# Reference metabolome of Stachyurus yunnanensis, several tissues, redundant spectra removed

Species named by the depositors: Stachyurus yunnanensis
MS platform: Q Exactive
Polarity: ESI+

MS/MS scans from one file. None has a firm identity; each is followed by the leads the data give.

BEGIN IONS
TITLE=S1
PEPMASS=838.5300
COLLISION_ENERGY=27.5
105.0702 100 C8H9+
275.2005 88 C18H27O2+
81.0705 84 C6H9+
91.0547 80 C7H7+
67.0550 70 C5H7+
543.3676 69 C33H51O6+
93.0704 59 C7H9+
79.0548 58 C6H7+
133.1012 58 C10H13+
119.0858 52 C9H11+
349.2371 51 C21H33O4+
95.0860 47 C7H11+
69.0706 44 C5H9+
97.0652 36 C6H9O+
623.4299 36
131.0855 33 C10H11+
107.0858 32 C8H11+
145.1012 24 C11H13+
529.3513 22 C32H49O6+
107.0494 22 C7H7O+
117.0701 21 C9H9+
147.1168 20 C11H15+
95.0495 19 C6H7O+
269.1743 19 C15H25O4+
159.1165 17 C12H15+
149.0959 16 C10H13O+
83.0861 15 C6H11+
109.1017 15 C8H13+
135.1169 14 C10H15+
179.1430 13 C12H19O+
83.0498 13 C5H7O+
81.0340 12 C5H5O+
121.1012 12 C9H13+
163.1121 11 C11H15O+
255.1597 11 C14H23O4+
95.0133 11 C5H3O2+
END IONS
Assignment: Tentative composition C45H76NO13+. (p = 0.51)

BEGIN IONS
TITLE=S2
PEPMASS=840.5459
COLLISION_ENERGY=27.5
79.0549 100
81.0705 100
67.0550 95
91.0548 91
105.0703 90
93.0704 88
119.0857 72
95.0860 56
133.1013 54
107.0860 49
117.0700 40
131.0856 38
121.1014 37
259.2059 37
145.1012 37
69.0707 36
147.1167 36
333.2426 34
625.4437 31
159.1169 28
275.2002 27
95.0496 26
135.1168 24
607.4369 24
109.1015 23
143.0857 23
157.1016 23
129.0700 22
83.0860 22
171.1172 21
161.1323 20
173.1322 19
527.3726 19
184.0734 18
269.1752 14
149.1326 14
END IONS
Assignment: By mass alone: 173.1322 C13H17+, 171.1172 C13H15+, 161.1323 C12H17+, 159.1169 C12H15+, 157.1016 C12H13+, 149.1326 C11H17+, 147.1167 C11H15+, 145.1012 C11H13+, 143.0857 C11H11+, 135.1168 C10H15+, 133.1013 C10H13+, 131.0856 C10H11+, 129.0700 C10H9+, 121.1014 C9H13+, 119.0857 C9H11+, 117.0700 C9H9+, 109.1015 C8H13+, 107.0860 C8H11+, 105.0703 C8H9+, 95.0860 C7H11+, 95.0496 C6H7O+, 93.0704 C7H9+, 91.0548 C7H7+, 83.0860 C6H11+, 81.0705 C6H9+, 79.0549 C6H7+.

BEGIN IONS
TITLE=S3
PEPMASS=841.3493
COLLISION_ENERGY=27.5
337.1177 100 C19H17N2O4+
166.0862 86 C9H12NO2+
652.2492 78 C33H38N3O11+ loss of C8H15NO4
490.1970 58 C27H28N3O6+
647.2703 52
297.1231 45 C17H17N2O3+
626.2698 42 C32H40N3O10+
204.0654 39 C11H10NO3+
325.1180 33 C18H17N2O4+
464.2208 32
263.1178 32 C17H15N2O+
522.2242 31 C28H32N3O7+
291.1121 29 C18H15N2O2+
299.1387 29 C17H19N2O3+
293.1281 28 C18H17N2O2+
138.0913 28 C8H12NO+
279.1127 27 C17H15N2O2+
684.2750 27
146.0598 25 C9H8NO+
319.1078 25 C19H15N2O3+
309.1231 25 C18H17N2O3+
172.0393 22 C10H6NO2+
315.1340 22 C17H19N2O4+
190.0496 22 C10H8NO3+
110.0967 21 C7H12N+
136.0757 20 C8H10NO+
265.1332 19 C17H17N2O+
311.1375 19 C15H21NO6+•
152.0703 19 C8H10NO2+
108.0810 19 C7H10N+
629.2584 19
122.0603 18 C7H8NO+
120.0808 17 C8H10N+
148.0753 17 C9H10NO+
285.1228 17 C16H17N2O3+
809.3207 17
END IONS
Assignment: Tentatively COC(=O)C1C(=O)c2c([nH]c(Cc3[nH]c(C=O)c(C)c3CCOC3OC(CO)C(O)C(O)C3O)c2C)C1c1[nH]c(CC2NC(=O)C(C(O)CO)=C2C)c(C)c1CCC(=O)O or a related isomer (C41H52N4O15, [M+H]+). Likely class: Tetrapyrroles and derivatives. (p = 0.54).
Chance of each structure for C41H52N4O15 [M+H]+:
- 0.54 COC(=O)C1C(=O)c2c([nH]c(Cc3[nH]c(C=O)c(C)c3CCOC3OC(CO)C(O)C(O)C3O)c2C)C1c1[nH]c(CC2NC(=O)C(C(O)CO)=C2C)c(C)c1CCC(=O)O
- 0.03 COC(=O)C1C(=O)c2c([nH]c(Cc3[nH]c(C=O)c(C)c3CCO)c2C)C1c1[nH]c(CC2NC(=O)C(C(O)CO)=C2C)c(C)c1CCC(=O)OC1OC(CO)C(O)C(O)C1O (in silico)
- 0.43 something else

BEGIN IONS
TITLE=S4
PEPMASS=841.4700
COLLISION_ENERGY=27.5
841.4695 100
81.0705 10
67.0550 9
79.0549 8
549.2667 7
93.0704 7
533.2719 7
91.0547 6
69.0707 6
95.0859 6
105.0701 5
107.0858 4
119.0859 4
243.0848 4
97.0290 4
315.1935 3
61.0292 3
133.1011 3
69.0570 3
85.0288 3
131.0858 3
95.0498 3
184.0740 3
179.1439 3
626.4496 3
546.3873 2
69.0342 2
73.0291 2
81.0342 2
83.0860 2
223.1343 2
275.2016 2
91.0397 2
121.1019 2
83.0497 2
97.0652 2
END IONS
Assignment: By mass alone: 133.1011 C10H13+, 131.0858 C10H11+, 121.1019 C9H13+, 119.0859 C9H11+, 107.0858 C8H11+, 105.0701 C8H9+, 97.0652 C6H9O+, 97.0290 C5H5O2+, 95.0859 C7H11+, 95.0498 C6H7O+, 93.0704 C7H9+, 91.0547 C7H7+, 91.0397 C3H7O3+, 85.0288 C4H5O2+, 83.0860 C6H11+, 83.0497 C5H7O+, 81.0705 C6H9+, 81.0342 C5H5O+, 79.0549 C6H7+, 73.0291 C3H5O2+, 69.0342 C4H5O+.

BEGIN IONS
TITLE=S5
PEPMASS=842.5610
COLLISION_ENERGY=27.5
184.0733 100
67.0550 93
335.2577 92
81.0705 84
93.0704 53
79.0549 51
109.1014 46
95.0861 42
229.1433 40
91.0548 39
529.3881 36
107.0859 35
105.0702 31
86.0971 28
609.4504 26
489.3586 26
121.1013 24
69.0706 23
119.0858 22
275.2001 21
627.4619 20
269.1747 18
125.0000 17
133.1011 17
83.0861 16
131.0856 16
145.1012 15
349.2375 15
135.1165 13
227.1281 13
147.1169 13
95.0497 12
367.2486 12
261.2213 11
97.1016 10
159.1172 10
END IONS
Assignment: By mass alone: 159.1172 C12H15+, 147.1169 C11H15+, 145.1012 C11H13+, 135.1165 C10H15+, 133.1011 C10H13+, 131.0856 C10H11+, 121.1013 C9H13+, 119.0858 C9H11+, 109.1014 C8H13+, 107.0859 C8H11+, 105.0702 C8H9+, 97.1016 C7H13+, 95.0861 C7H11+, 95.0497 C6H7O+, 93.0704 C7H9+, 91.0548 C7H7+, 86.0971 C5H12N+, 83.0861 C6H11+, 81.0705 C6H9+, 79.0549 C6H7+, 69.0706 C5H9+.

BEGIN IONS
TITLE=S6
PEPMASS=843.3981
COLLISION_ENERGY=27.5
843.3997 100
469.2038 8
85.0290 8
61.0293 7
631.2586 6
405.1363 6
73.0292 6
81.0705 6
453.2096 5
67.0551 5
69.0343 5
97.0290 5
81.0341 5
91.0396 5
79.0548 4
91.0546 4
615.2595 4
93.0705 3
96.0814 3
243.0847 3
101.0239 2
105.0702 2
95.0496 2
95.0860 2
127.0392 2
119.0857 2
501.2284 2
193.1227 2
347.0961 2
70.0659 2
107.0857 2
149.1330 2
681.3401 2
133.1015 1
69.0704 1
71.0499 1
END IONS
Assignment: By mass alone: 149.1330 C11H17+, 133.1015 C10H13+, 127.0392 C6H7O3+, 119.0857 C9H11+, 107.0857 C8H11+, 105.0702 C8H9+, 101.0239 C4H5O3+, 97.0290 C5H5O2+, 96.0814 C6H10N+, 95.0860 C7H11+, 95.0496 C6H7O+, 93.0705 C7H9+, 91.0546 C7H7+, 91.0396 C3H7O3+, 85.0290 C4H5O2+, 81.0705 C6H9+, 81.0341 C5H5O+, 79.0548 C6H7+, 73.0292 C3H5O2+, 71.0499 C4H7O+, 69.0704 C5H9+.

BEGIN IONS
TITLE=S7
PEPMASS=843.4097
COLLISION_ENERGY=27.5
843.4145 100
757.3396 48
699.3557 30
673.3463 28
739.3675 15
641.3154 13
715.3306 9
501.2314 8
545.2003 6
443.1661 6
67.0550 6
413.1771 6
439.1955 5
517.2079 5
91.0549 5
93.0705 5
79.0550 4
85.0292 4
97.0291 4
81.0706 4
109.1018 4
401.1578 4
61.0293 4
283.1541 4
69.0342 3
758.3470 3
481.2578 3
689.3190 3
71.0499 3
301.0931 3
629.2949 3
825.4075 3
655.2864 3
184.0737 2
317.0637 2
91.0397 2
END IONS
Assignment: By mass alone: 109.1018 C8H13+, 97.0291 C5H5O2+, 93.0705 C7H9+, 91.0549 C7H7+, 91.0397 C3H7O3+, 85.0292 C4H5O2+, 81.0706 C6H9+, 69.0342 C4H5O+.

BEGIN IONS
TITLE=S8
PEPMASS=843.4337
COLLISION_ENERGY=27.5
673.3403 100 C31H54NaO14+ loss of C9H14O3
501.2305 17 C22H38NaO11+
843.4353 16 C40H68NaO17+ (precursor)
413.1780 13 C18H30NaO9+
674.3422 7
283.1514 5 C13H24NaO5+
109.0995 5
85.0273 5
529.2258 5 C23H38NaO12+
701.3755 4
67.0535 4
97.0271 4
729.3696 4
184.0733 3
573.2499 3
243.0842 3
301.0889 3
81.0325 2
61.0278 2
73.0275 2
173.1173 2
427.1935 2
119.0837 2
81.0688 2
91.0377 2
91.0529 2
69.0327 1
229.1412 1
469.2032 1
93.0685 1
127.0372 1
147.1149 1
193.1205 1
381.1885 1
67.0575 1
79.0533 1
END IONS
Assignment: C40H68NaO17+; most likely C40H68O17 as [M+Na]+. No structure assigned. (p = 0.77)

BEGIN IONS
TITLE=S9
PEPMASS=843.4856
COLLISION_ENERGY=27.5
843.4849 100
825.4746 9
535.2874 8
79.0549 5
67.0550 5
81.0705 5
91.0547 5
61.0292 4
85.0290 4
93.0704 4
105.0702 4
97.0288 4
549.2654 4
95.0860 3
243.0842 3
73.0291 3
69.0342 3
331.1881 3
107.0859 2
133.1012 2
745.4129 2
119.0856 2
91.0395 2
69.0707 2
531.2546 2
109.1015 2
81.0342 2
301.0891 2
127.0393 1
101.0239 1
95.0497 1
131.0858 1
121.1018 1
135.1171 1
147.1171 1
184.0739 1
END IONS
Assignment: Precursor loses H2O to 825.4746. By mass alone: 147.1171 C11H15+, 135.1171 C10H15+, 133.1012 C10H13+, 131.0858 C10H11+, 127.0393 C6H7O3+, 121.1018 C9H13+, 119.0856 C9H11+, 109.1015 C8H13+, 107.0859 C8H11+, 105.0702 C8H9+, 101.0239 C4H5O3+, 97.0288 C5H5O2+, 95.0860 C7H11+, 95.0497 C6H7O+, 93.0704 C7H9+, 91.0547 C7H7+, 91.0395 C3H7O3+, 85.0290 C4H5O2+, 81.0705 C6H9+, 81.0342 C5H5O+, 79.0549 C6H7+, 73.0291 C3H5O2+, 69.0342 C4H5O+.

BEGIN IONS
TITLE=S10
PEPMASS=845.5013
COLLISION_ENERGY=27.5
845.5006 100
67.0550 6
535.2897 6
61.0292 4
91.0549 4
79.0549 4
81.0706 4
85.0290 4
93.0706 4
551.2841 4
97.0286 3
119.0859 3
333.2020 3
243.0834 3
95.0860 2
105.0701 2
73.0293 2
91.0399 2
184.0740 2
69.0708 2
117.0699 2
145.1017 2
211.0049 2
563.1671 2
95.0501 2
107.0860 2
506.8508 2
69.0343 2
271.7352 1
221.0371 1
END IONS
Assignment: By mass alone: 145.1017 C11H13+, 119.0859 C9H11+, 117.0699 C9H9+, 107.0860 C8H11+, 105.0701 C8H9+, 97.0286 C5H5O2+, 95.0860 C7H11+, 93.0706 C7H9+, 91.0549 C7H7+, 85.0290 C4H5O2+, 81.0706 C6H9+, 79.0549 C6H7+.

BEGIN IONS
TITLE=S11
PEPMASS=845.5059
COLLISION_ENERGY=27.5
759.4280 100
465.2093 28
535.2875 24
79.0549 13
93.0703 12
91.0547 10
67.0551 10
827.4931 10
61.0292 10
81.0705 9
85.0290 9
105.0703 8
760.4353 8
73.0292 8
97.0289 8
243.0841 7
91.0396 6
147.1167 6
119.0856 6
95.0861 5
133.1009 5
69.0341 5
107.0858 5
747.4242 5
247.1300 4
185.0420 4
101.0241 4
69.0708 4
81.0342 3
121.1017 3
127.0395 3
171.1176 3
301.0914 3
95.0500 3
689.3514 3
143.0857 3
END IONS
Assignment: By mass alone: 147.1167 C11H15+, 119.0856 C9H11+, 105.0703 C8H9+, 97.0289 C5H5O2+, 95.0861 C7H11+, 93.0703 C7H9+, 91.0547 C7H7+, 91.0396 C3H7O3+, 85.0290 C4H5O2+, 81.0705 C6H9+, 79.0549 C6H7+.

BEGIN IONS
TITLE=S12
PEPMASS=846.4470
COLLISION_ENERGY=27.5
487.3051 100 C29H43O6+
79.0548 40 C6H7+
281.1743 40 C16H25O4+
93.0704 38 C7H9+
91.0547 30 C7H7+
67.0550 25 C5H7+
105.0702 22 C8H9+
81.0705 21 C6H9+
147.1167 21 C11H15+
207.1379 17 C13H19O2+
171.1166 15 C13H15+
95.0496 14 C6H7O+
95.0860 13 C7H11+
119.0856 13 C9H11+
107.0858 10 C8H11+
129.0698 10 C10H9+
83.0497 7 C5H7O+
161.1324 7 C12H17+
189.1273 7 C13H17O+
488.3083 7
133.1011 6 C10H13+
69.0706 5 C5H9+
143.0854 5 C11H11+
145.1012 5 C11H13+
117.0699 5 C9H9+
81.0340 4 C5H5O+
107.0496 4
105.0451 3
109.0651 3
123.0804 3
83.0861 3
109.1013 3
97.0649 2
161.0954 2
61.0292 2
121.1015 2
END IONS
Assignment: C41H68NO17+; most likely C41H64O17 as [M+NH4]+. No structure assigned. (p = 0.81)

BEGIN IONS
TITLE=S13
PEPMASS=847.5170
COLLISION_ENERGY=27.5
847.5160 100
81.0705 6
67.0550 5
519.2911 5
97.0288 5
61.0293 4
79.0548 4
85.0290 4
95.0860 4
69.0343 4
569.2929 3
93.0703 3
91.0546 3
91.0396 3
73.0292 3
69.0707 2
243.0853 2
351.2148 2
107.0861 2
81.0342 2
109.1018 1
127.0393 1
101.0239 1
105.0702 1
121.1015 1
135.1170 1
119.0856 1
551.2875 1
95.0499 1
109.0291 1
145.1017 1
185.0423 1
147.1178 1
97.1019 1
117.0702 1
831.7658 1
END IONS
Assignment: By mass alone: 145.1017 C11H13+, 135.1170 C10H15+, 127.0393 C6H7O3+, 121.1015 C9H13+, 119.0856 C9H11+, 117.0702 C9H9+, 109.1018 C8H13+, 109.0291 C6H5O2+, 107.0861 C8H11+, 105.0702 C8H9+, 101.0239 C4H5O3+, 97.1019 C7H13+, 97.0288 C5H5O2+, 95.0860 C7H11+, 95.0499 C6H7O+, 93.0703 C7H9+, 91.0546 C7H7+, 91.0396 C3H7O3+, 85.0290 C4H5O2+, 81.0705 C6H9+, 81.0342 C5H5O+, 79.0548 C6H7+, 67.0550 C5H7+.

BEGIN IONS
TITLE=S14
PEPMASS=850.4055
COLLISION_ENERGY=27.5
283.1537 100 C15H23O5+
491.2635 56 C27H39O8+
163.1117 20 C11H15O+
93.0704 17 C7H9+
79.0548 13 C6H7+
145.1011 12 C11H13+
81.0705 12 C6H9+
85.0289 10 C4H5O2+
81.0341 9 C5H5O+
107.0859 9 C8H11+
135.1169 9 C10H15+
91.0547 9 C7H7+
67.0550 9 C5H7+
83.0497 7 C5H7O+
83.0860 7 C6H11+
117.0702 6 C9H9+
119.0856 6 C9H11+
105.0702 6 C8H9+
83.0133 6 C4H3O2+
95.0496 6 C6H7O+
121.1014 6 C9H13+
61.0292 6 C2H5O2+
123.0806 6 C8H11O+
209.1171 6 C12H17O3+
107.0494 5 C7H7O+
91.0394 5 C3H7O3+
97.0288 5 C5H5O2+
109.0651 5 C7H9O+
95.0860 5 C7H11+
121.0649 4
71.0499 3
492.2680 3
97.0651 3
284.1568 3
173.0955 3
59.0500 2
END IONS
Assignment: C39H64NO19+; most likely C39H60O19 as [M+NH4]+. No structure assigned. (p = 0.81)

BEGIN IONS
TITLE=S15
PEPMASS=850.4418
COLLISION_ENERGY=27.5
473.2894 100 C28H41O6+
491.3003 65 C28H43O7+
281.1744 43 C16H25O4+
81.0341 42 C5H5O+
79.0548 40 C6H7+
91.0547 39 C7H7+
93.0704 36 C7H9+
67.0550 31 C5H7+
81.0705 30 C6H9+
267.1589 30 C15H23O4+
105.0702 28 C8H9+
147.1166 27 C11H15+
285.1699 25 C15H25O5+
95.0496 23 C6H7O+
193.1223 22 C12H17O2+
211.1327 22 C12H19O3+
119.0857 20 C9H11+
95.0860 16 C7H11+
85.0289 16 C4H5O2+
83.0861 15 C6H11+
207.1379 14 C13H19O2+
129.0699 14 C10H9+
83.0497 13 C5H7O+
171.1169 12 C13H15+
107.0857 10 C8H11+
133.1009 9 C10H13+
175.1118 8 C12H15O+
131.0856 8 C10H11+
157.1009 7 C12H13+
69.0706 7 C5H9+
107.0496 7 C7H7O+
474.2918 7
109.0652 6 C7H9O+
121.1011 6 C9H13+
117.0699 5 C9H9+
145.1009 5 C11H13+
END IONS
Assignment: C40H68NO18+; most likely C40H64O18 as [M+NH4]+. No structure assigned. (p = 0.85)

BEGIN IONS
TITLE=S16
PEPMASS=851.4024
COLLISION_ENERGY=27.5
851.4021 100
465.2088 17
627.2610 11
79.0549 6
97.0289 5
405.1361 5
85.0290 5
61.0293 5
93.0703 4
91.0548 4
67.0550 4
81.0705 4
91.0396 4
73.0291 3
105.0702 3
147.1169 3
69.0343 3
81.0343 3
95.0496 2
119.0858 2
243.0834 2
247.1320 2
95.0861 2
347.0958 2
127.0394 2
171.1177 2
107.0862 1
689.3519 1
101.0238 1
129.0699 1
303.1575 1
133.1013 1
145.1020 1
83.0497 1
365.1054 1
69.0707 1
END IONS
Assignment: By mass alone: 171.1177 C13H15+, 147.1169 C11H15+, 145.1020 C11H13+, 133.1013 C10H13+, 129.0699 C10H9+, 127.0394 C6H7O3+, 119.0858 C9H11+, 107.0862 C8H11+, 105.0702 C8H9+, 101.0238 C4H5O3+, 97.0289 C5H5O2+, 95.0861 C7H11+, 95.0496 C6H7O+, 93.0703 C7H9+, 91.0548 C7H7+, 91.0396 C3H7O3+, 85.0290 C4H5O2+, 83.0497 C5H7O+, 81.0705 C6H9+, 79.0549 C6H7+, 73.0291 C3H5O2+, 67.0550 C5H7+.
